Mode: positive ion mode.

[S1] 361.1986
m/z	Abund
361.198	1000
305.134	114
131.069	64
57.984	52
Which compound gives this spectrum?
Ion formula C19H30NaO5+; adduct and structure open. A better scan would help confirm this. RT 372 s.

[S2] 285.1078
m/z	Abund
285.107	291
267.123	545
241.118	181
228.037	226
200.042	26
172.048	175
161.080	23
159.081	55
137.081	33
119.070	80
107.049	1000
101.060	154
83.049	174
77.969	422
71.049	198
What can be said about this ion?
Neutral losses: CO2 to 241.118. By mass alone: 119.070 C5H11O3+, 107.049 C7H7O+, 101.060 C5H9O2+, 83.049 C5H7O+, 71.049 C4H7O+. RT 318 s.

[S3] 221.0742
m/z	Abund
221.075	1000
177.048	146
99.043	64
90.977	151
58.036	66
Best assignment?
Ion formula probably C11H13N2OS+. RT 84 s.

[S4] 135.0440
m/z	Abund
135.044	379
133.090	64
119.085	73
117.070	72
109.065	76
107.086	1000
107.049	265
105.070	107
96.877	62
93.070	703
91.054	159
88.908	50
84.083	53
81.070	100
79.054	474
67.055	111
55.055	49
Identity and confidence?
Ion formula C8H7O2+; adduct and structure open. RT 248 s.

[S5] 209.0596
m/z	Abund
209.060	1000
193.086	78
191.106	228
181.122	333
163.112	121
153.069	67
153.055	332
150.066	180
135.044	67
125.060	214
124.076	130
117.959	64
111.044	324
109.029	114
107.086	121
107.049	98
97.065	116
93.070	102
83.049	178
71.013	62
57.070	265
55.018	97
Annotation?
Ion formula probably C14H9O2+. RT 311 s.

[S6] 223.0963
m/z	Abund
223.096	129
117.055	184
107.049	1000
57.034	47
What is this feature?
C12H15O4+; most likely C12H14O4 as [M+H]+. No structure assigned. Estimated probability 0.86. RT 329 s.
Fragment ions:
- 223.096 precursor
- 117.055 C5H9O3+ loss of C7H6O
- 107.049 C7H7O+ loss of C5H8O3
- 57.034 C3H5O+ loss of C9H10O3

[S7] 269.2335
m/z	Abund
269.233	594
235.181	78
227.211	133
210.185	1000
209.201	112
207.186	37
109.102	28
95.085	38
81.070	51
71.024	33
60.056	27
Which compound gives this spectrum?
Ranked ion formulas (unconfirmed): C14H29N4O+ (score 0.79, explains 79%). If right, neutral C14H28N4O, [M+H]+. Assuming C14H29N4O+: fragments: 227.211 C13H27N2O+, 210.185 C13H24NO+, 209.201 C13H25N2+, 81.070 C6H9+. RT 224 s.

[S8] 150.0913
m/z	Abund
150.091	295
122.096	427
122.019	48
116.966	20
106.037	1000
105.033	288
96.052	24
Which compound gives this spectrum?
Ion formula C9H12NO+; adduct and structure open. RT 170 s.

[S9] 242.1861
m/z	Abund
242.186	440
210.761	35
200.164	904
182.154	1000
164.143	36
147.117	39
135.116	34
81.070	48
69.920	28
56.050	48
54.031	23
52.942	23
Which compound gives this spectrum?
Ion formula C12H24N3O2+; adduct and structure open. Likely class: Carboxylic acids and derivatives. A better scan would help confirm this. Estimated probability 0.92. RT 213 s.
Fragment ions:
- 242.186 precursor
- 200.164 C11H22NO2+ loss of CH2N2
- 182.154 C11H20NO+ loss of CH4N2O
- 81.070 C6H9+ loss of C6H15N3O2
- 56.050 C3H6N+ loss of C9H18N2O2
Chance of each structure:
- 8% isoleucyl-lysine, CCC(C)C(N)C(=O)NC(CCCCN)C(=O)O as [M+H-H2O]+
- 6% 3-(4-aminobutyl)-6-(2-methylpropyl)piperazine-2,5-dione, CC(C)CC1NC(=O)C(CCCCN)NC1=O as [M+H]+
- 86% other

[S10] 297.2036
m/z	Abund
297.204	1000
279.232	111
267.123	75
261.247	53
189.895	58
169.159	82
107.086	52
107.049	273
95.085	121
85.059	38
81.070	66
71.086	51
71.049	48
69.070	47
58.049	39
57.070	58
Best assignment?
Ion formula probably C15H30NaO4+. Another ion of the same compound would help confirm this. Estimated probability 0.71. RT 373 s.
Fragment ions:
- 297.204 precursor
- 169.159 C11H21O+ loss of C4H9NaO3
- 107.086 C8H11+ loss of C7H19NaO4
- 107.049 C7H7O+ loss of C8H23NaO3
- 95.085 C7H11+
- 81.070 C6H9+
- 71.086 C5H11+
- 71.049 C4H7O+
- 69.070 C5H9+
- 57.070 C4H9+

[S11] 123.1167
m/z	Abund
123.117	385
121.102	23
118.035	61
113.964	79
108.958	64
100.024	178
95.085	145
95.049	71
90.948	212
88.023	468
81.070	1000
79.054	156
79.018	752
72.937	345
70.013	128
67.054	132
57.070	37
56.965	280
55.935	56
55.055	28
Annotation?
Ion formula C9H15+; adduct and structure open. RT 225 s.

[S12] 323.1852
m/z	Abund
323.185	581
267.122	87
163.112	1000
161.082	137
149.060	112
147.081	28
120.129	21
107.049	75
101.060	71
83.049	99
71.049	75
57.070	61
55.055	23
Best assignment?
Ion formula probably C18H27O5+. Estimated probability 0.60. RT 319 s.
Fragment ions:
- 323.185 precursor
- 267.122 C14H19O5+ loss of C4H8
- 163.112 C11H15O+ loss of C7H12O4
- 161.082 C7H13O4+ loss of C11H14O
- 149.060 C9H9O2+ loss of C9H18O3
- 107.049 C7H7O+
- 101.060 C5H9O2+
- 83.049 C5H7O+
- 71.049 C4H7O+
- 57.070 C4H9+
Chance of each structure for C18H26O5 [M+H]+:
- 14% CC(C)(C)c1cc(CCC(=O)OCC2(CO)COC2)ccc1O (in silico)
- 86% other

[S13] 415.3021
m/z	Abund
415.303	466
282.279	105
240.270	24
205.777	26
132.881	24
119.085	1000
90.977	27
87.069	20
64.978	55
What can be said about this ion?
By mass alone: 119.085 C9H11+. RT 405 s.

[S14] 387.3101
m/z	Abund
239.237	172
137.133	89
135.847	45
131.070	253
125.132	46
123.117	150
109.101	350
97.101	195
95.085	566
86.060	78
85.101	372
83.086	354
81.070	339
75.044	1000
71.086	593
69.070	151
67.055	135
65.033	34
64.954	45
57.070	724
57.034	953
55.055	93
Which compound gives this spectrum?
C22H43O5+; most likely C22H42O5 as [M+H]+. No structure assigned. Likely class: Glycerolipids. Estimated probability 0.85. RT 445 s.
Fragment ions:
- 239.237 C16H31O+ loss of C6H12O4
- 137.133 C10H17+
- 131.070 C6H11O3+
- 125.132 C9H17+
- 123.117 C9H15+
- 109.101 C8H13+
- 97.101 C7H13+
- 95.085 C7H11+
- 85.101 C6H13+
- 83.086 C6H11+
- 81.070 C6H9+
- 75.044 C3H7O2+
- 71.086 C5H11+
- 69.070 C5H9+
- 67.055 C5H7+
- 57.070 C4H9+
- 57.034 C3H5O+
- 55.055 C4H7+

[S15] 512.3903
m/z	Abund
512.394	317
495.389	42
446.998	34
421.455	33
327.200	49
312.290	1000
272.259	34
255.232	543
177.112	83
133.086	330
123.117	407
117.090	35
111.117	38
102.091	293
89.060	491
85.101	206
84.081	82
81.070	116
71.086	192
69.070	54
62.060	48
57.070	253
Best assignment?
By mass alone: 133.086 C6H13O3+, 123.117 C9H15+, 102.091 C5H12NO+, 89.060 C4H9O2+, 85.101 C6H13+, 84.081 C5H10N+, 81.070 C6H9+, 71.086 C5H11+, 69.070 C5H9+, 57.070 C4H9+. Possible markers: 133.086 (polyethylene glycol unit), 89.060 (polyethylene glycol unit). RT 404 s.

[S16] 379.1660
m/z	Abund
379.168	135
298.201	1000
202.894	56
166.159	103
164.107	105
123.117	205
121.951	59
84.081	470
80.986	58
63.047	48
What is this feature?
Ion formula probably C17H28N2NaO4S+. Another ion of the same compound would help confirm this. Estimated probability 0.88. RT 171 s.
Fragment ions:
- 379.168 precursor
- 298.201 C16H28NO4+ loss of CNNaS
- 166.159 C11H20N+
- 164.107 C10H14NO+
- 123.117 C9H15+
- 84.081 C5H10N+

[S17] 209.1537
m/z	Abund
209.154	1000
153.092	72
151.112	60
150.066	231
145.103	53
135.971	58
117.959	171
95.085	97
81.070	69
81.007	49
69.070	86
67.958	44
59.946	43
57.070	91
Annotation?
Ion formula C13H21O2+; adduct and structure open. A better scan would help confirm this. RT 327 s.

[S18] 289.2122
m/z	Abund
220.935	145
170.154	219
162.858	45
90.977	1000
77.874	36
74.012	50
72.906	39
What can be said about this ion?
Ion formula probably C14H29N2O4+. Another ion of the same compound would help confirm this. Some main peaks are unassigned, so the spectrum may be mixed. RT 200 s.

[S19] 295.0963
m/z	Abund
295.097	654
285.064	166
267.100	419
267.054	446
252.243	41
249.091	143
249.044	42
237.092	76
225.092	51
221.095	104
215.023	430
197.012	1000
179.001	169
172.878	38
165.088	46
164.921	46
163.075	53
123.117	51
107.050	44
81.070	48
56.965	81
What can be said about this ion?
Ion formula probably C18H15O4+. A better scan would help confirm this. Some main peaks are unassigned, so the spectrum may be mixed. RT 207 s.

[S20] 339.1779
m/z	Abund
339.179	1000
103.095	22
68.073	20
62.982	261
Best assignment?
Ion formula probably C16H28NaO6+. Another ion of the same compound would help confirm this. RT 307 s.

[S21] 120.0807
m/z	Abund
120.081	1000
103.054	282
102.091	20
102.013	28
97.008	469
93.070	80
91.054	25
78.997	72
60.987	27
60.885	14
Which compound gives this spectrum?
Ion formula C8H10N+; adduct and structure open. RT 33 s.

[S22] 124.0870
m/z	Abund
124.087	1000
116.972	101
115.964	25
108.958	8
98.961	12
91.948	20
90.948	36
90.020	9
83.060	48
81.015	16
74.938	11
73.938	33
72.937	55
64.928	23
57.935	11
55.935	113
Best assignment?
Likely inorganic or metal-containing ion. Estimated probability 0.80. RT 324 s.

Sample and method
Mass spectrometer: Q Exactive
Study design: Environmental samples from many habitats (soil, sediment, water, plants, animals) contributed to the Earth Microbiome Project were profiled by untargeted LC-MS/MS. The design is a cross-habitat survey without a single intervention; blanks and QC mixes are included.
This injection: method: C18 reversed-phase, positive mode, Q Exactive DDA; run type: blank
Study: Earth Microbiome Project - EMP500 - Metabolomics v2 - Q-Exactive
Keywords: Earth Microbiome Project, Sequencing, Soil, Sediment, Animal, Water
